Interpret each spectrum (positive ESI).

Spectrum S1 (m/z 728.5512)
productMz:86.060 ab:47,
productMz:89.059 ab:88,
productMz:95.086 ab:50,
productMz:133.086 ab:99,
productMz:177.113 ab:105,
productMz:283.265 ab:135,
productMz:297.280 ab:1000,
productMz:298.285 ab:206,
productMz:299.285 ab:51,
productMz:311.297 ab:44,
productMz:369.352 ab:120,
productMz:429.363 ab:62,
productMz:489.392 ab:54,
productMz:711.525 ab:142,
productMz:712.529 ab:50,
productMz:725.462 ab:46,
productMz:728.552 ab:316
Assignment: Precursor loses NH3 to 711.525. Small ions: 133.086 C6H13O3+, 95.086 C7H11+, 89.059 C4H9O2+. Formula: undetermined. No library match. RT 7.2 min.

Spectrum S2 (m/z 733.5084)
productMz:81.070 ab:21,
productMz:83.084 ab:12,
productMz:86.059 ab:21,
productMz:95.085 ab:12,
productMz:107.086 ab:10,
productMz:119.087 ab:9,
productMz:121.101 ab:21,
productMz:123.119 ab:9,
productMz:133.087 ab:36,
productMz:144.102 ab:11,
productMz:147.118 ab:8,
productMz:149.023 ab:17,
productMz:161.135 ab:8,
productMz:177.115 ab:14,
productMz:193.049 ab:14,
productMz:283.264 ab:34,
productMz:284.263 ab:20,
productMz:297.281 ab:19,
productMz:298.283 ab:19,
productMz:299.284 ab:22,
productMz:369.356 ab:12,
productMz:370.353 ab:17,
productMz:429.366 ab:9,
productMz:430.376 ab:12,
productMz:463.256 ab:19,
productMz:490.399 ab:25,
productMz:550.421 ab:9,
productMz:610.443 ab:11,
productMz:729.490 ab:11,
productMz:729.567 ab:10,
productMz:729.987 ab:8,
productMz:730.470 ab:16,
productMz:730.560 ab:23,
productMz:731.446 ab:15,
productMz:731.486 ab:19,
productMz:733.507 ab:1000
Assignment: Small ions: 144.102 C7H14NO2+, 95.085 C7H11+, 86.059 C4H8NO+, 81.070 C6H9+. Formula: undetermined. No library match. RT 7.2 min.

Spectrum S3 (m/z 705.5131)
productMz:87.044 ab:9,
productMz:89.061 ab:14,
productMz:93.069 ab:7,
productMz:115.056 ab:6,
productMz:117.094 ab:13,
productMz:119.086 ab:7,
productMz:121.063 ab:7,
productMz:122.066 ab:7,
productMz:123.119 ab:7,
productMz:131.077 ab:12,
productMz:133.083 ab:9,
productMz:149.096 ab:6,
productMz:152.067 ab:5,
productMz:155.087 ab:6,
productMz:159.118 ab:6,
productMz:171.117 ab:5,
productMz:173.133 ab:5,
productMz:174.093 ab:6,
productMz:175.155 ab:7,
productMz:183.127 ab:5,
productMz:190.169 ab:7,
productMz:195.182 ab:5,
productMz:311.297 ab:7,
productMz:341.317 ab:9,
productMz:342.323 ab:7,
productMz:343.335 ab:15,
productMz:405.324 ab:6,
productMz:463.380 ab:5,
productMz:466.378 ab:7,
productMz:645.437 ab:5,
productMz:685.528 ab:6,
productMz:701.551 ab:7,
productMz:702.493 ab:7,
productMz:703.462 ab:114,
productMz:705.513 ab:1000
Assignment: Small ions: 149.096 C10H13O+, 119.086 C9H11+, 93.069 C7H9+, 87.044 C4H7O2+. Formula: undetermined. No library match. RT 7.2 min.

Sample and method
Organism: Homo sapiens
Acquired on: maXis
Preparation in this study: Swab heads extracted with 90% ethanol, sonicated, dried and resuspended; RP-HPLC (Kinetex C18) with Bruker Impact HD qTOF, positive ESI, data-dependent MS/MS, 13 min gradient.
Material: feces (swab extract)
Extract: 90% ethanol
Method: RP C18 LC-MS/MS positive, maXis qTOF
Study: AMG 500 antibiotics 09222016
Accession: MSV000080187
